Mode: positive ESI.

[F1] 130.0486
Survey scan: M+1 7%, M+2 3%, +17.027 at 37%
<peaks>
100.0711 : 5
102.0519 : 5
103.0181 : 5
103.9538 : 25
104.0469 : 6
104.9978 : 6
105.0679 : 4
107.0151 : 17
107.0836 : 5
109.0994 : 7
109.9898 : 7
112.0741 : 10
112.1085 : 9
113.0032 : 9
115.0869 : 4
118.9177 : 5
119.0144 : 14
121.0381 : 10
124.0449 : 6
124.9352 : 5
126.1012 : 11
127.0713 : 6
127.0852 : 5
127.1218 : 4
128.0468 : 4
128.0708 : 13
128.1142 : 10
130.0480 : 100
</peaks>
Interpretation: Best ion formula, uncertain: C5H8NO3+. Observed at 527 s. Collision energy 8.

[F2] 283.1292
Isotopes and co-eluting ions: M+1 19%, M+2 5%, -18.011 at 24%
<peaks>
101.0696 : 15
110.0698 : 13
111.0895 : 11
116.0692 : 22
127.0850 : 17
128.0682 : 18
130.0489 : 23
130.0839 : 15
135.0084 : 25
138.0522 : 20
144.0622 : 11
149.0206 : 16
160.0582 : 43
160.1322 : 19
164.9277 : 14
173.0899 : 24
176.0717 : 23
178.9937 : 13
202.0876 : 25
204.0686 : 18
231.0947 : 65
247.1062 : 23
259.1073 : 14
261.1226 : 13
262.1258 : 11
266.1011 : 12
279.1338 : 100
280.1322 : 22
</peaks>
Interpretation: Best ion formula, uncertain: C10H23N2O5S+. This scan alone may not settle the call. Observed at 515 s. Collision energy 20.

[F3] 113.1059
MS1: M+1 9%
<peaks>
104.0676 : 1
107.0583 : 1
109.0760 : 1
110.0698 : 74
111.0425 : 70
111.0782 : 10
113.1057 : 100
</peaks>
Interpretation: Best ion formula, uncertain: C6H13N2+. May be an in-source fragment. Some main peaks are unassigned, so the spectrum may be mixed. Observed at 522 s. Collision energy 7.

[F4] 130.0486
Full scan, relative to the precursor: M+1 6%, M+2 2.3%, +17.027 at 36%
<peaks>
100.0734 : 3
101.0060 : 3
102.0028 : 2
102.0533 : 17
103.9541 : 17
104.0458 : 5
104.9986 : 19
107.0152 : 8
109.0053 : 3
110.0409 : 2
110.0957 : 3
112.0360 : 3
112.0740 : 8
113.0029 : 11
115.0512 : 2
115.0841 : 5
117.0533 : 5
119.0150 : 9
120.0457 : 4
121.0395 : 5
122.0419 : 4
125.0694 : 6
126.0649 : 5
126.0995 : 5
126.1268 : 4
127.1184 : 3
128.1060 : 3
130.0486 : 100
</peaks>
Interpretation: Best ion formula, uncertain: C5H8NO3+. This scan alone may not settle the call. Observed at 519 s. Collision energy 8.

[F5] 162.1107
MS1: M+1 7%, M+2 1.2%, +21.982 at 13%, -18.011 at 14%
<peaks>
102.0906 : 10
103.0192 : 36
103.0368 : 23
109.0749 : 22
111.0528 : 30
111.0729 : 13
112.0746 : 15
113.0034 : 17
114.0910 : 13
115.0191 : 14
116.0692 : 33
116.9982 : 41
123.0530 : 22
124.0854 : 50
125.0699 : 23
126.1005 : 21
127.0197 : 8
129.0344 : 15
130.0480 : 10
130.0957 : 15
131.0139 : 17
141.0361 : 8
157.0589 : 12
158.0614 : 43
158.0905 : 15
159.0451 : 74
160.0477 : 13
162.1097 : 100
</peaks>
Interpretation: Neutral losses: C2H6O to 116.0692, C3H9N to 103.0368, C2H4O2 to 102.0906. By mass alone: 130.0957 C5H12N3O+, 116.0692 C5H10NO2+, 114.0910 C6H12NO+. No confident formula. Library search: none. Observed at 510 s. Collision energy 10.5.

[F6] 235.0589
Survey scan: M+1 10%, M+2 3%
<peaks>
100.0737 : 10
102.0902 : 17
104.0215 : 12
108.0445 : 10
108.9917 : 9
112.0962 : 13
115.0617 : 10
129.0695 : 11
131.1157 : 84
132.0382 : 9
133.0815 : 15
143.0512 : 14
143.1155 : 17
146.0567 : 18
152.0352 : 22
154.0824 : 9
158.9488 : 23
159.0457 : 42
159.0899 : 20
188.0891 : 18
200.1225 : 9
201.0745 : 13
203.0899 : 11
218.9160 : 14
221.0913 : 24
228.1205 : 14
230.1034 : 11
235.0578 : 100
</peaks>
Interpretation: By mass alone: 129.0695 C10H9+. No confident formula. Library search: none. Observed at 526 s. Collision energy 16.

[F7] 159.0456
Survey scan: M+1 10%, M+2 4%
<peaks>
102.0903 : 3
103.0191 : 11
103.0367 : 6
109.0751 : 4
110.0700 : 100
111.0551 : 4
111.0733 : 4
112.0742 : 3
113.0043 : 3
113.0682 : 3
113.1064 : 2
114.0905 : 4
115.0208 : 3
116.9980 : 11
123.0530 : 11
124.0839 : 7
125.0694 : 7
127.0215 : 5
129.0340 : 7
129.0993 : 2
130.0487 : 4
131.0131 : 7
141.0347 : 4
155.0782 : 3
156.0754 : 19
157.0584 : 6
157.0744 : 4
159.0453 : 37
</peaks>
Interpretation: Neutral losses: C3H6 to 116.9980. By mass alone: 110.0700 C5H8N3+. No confident formula. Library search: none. Observed at 527 s. Collision energy 10.

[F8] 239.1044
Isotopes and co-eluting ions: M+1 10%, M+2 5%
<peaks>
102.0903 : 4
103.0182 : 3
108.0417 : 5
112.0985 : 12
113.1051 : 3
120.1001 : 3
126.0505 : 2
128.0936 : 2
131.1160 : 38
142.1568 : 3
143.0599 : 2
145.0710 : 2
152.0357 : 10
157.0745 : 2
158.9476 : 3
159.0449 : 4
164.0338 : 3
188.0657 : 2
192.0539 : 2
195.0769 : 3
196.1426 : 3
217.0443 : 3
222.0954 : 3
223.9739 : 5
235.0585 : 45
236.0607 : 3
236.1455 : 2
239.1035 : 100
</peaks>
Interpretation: The ion is C8H19N2O4S+. Observed at 526 s. Collision energy 17.
Assigned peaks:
239.1035 C8H19N2O4S+ (precursor)
152.0357 C4H10NO3S+ (loss of C4H9NO)
131.1160 C6H15N2O+ (loss of C2H4O3S)
120.1001 C5H14NO2+ (loss of C3H5NO2S)
102.0903 C5H12NO+ (loss of C3H7NO3S)

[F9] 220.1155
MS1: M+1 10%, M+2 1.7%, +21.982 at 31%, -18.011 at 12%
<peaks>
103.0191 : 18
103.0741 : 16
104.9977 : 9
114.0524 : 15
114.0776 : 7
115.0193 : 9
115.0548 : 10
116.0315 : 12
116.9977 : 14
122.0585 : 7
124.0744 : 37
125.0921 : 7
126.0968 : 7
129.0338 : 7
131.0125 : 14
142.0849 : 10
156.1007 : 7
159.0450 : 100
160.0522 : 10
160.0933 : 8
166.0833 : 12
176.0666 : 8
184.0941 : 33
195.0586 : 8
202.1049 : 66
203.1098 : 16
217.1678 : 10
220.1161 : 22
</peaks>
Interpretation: Best ion formula, uncertain: C9H18NO5+. This scan alone may not settle the call. Observed at 519 s. Collision energy 15.

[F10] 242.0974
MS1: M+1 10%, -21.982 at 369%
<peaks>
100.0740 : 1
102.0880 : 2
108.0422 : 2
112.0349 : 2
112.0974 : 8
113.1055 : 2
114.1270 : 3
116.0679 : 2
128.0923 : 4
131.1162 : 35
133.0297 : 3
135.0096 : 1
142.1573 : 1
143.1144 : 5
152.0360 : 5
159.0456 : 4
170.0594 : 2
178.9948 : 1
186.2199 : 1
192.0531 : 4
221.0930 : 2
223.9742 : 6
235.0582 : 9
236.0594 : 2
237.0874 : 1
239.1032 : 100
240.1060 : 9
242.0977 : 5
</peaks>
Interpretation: Best ion formula, uncertain: C9H17NNaO5+. Another ion of the same compound would help confirm this. Some main peaks are unassigned, so the spectrum may be mixed. Observed at 522 s. Collision energy 16.9.

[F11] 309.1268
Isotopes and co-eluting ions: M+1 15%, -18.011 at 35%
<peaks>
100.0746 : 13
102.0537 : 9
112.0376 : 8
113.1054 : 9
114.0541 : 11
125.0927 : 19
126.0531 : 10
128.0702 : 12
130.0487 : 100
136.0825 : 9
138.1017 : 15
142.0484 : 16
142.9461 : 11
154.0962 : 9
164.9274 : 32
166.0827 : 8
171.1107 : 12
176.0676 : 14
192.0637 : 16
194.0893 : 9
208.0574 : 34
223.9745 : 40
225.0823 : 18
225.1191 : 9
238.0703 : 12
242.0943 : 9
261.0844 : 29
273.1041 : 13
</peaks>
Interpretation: Likely formula C11H20N2O8 ([M+H]+, ion C11H21N2O8+). This scan alone may not settle the call. Observed at 522 s. Collision energy 22.
Assigned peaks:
238.0703 C11H12NO5+ (loss of H9NO3)
192.0637 C10H10NO3+ (loss of CH11NO5)
171.1107 C8H15N2O2+ (loss of C3H6O6)
142.0484 C6H8NO3+ (loss of C5H13NO5)
130.0487 C5H8NO3+ (loss of C6H13NO5)
128.0702 C6H10NO2+ (loss of C5H11NO6)
126.0531 C6H8NO2+ (loss of C5H13NO6)
114.0541 C5H8NO2+ (loss of C6H13NO6)
113.1054 C6H13N2+ (loss of C5H8O8)
112.0376 C5H6NO2+ (loss of C6H15NO6)
102.0537 C4H8NO2+
100.0746 C5H10NO+
Ranked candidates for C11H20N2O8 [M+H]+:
NC(=O)CCC(NCC(=O)C(O)C(O)C(O)CO)C(=O)O: 0.33
none of these: 0.67

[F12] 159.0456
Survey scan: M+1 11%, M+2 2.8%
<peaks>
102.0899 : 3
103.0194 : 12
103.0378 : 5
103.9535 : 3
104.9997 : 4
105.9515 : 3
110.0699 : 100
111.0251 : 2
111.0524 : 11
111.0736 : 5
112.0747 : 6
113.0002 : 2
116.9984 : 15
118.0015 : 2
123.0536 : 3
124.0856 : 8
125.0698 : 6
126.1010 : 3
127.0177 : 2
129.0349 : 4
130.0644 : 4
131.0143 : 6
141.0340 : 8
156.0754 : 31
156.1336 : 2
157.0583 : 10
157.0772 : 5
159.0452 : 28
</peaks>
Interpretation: Neutral losses: C3H6 to 116.9984. By mass alone: 110.0699 C5H8N3+. No confident formula. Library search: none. Observed at 519 s. Collision energy 10.

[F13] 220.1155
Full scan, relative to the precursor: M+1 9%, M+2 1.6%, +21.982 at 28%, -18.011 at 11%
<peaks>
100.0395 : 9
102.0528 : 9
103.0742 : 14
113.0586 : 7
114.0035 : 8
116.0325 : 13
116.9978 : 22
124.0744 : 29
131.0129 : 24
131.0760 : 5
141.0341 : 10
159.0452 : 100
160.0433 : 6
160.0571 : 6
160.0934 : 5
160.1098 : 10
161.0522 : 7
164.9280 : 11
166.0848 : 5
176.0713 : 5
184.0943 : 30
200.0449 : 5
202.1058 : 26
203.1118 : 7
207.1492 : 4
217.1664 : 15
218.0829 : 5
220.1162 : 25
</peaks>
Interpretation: Best ion formula, uncertain: C9H18NO5+. This scan alone may not settle the call. Some main peaks are unassigned, so the spectrum may be mixed. Observed at 526 s. Collision energy 15.

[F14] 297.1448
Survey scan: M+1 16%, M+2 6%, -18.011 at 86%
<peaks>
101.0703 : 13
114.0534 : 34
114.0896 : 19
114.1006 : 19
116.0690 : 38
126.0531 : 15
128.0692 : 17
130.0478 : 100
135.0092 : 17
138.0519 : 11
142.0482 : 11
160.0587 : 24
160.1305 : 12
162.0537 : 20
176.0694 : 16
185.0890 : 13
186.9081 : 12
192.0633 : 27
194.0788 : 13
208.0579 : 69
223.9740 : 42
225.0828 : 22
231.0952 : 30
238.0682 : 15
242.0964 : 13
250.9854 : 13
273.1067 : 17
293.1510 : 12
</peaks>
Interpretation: By mass alone: 142.0482 C6H8NO3+, 116.0690 C5H10NO2+, 114.0534 C5H8NO2+, 101.0703 C4H9N2O+. No confident formula. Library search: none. Observed at 513 s. Collision energy 21.

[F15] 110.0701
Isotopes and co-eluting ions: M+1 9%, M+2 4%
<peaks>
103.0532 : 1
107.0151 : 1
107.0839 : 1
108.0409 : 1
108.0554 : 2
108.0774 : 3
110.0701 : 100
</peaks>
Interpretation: Best ion formula, uncertain: C5H8N3+. May be an in-source fragment. Observed at 519 s. Collision energy 6.

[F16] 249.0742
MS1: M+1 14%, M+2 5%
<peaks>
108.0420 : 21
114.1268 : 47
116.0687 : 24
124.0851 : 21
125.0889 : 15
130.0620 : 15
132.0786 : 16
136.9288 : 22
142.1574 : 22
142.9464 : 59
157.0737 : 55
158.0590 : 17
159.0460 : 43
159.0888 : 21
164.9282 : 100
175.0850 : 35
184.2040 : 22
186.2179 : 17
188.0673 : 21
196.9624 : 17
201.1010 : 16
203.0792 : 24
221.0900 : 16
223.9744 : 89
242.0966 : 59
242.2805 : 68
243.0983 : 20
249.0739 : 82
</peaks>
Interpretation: By mass alone: 124.0851 C6H10N3+, 116.0687 C5H10NO2+. No confident formula. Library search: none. Observed at 524 s. Collision energy 17.

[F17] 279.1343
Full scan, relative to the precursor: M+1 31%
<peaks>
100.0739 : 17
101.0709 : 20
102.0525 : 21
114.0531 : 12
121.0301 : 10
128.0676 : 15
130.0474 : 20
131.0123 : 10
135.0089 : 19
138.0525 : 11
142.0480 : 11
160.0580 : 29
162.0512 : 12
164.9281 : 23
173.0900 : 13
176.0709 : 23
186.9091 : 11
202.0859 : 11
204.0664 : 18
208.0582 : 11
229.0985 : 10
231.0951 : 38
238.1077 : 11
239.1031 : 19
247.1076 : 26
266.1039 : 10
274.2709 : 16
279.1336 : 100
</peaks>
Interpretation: Neutral losses: CH4O to 247.1076. By mass alone: 173.0900 C7H13N2O3+, 114.0531 C5H8NO2+, 101.0709 C4H9N2O+. No confident formula. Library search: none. Observed at 514 s. Collision energy 20.

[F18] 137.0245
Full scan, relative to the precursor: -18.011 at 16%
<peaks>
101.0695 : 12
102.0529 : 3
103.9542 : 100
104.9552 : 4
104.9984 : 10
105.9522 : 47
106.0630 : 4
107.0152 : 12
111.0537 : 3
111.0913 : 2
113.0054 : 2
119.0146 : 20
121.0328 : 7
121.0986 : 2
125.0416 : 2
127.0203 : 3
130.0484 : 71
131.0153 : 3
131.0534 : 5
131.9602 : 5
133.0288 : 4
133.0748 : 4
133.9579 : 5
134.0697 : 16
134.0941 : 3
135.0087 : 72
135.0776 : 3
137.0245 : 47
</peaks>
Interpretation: Neutral losses: H2O to 119.0146, CH2O to 107.0152, CH4O to 104.9984. No confident formula. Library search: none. Observed at 514 s. Collision energy 8.5.

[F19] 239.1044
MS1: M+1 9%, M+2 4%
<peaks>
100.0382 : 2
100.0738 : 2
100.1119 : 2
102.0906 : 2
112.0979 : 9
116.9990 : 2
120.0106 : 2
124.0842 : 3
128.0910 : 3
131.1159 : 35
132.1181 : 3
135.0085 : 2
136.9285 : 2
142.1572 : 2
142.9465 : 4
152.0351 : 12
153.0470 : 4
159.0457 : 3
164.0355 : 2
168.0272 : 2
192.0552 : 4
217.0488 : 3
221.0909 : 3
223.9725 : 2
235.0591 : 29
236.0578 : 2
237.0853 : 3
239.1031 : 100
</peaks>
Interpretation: [M+H]+ of C8H18N2O4S; probably 4-(2-Hydroxyethyl)-1-piperazineethanesulfonic acid, O=S(=O)(O)CCN1CCN(CCO)CC1 or a near isomer. Observed at 519 s. Collision energy 17.
Assigned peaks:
239.1031 C8H19N2O4S+ (precursor)
164.0355 C5H10NO3S+ (loss of C3H9NO)
159.0457 C7H11O2S+ (loss of CH8N2O2)
153.0470 C7H9N2S+ (loss of CH10O4)
131.1159 C6H15N2O+ (loss of C2H4O3S)
120.0106 C3H6NO2S+ (loss of C5H13NO2)
116.9990 C4H5O2S+ (loss of C4H14N2O2)
102.0906 C5H12NO+ (loss of C3H7NO3S)
100.1119 C6H14N+ (loss of C2H5NO4S)
100.0382 C4H6NO2+ (loss of C4H13NO2S)
Ranked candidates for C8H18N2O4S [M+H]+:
4-(2-Hydroxyethyl)-1-piperazineethanesulfonic acid, O=S(=O)(O)CCN1CCN(CCO)CC1: 0.47
none of these: 0.53

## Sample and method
Species: Homo sapiens
MS platform: Agilent 6550 QTOF
Method: HILIC positive mode
Material: follicular fluid
Sample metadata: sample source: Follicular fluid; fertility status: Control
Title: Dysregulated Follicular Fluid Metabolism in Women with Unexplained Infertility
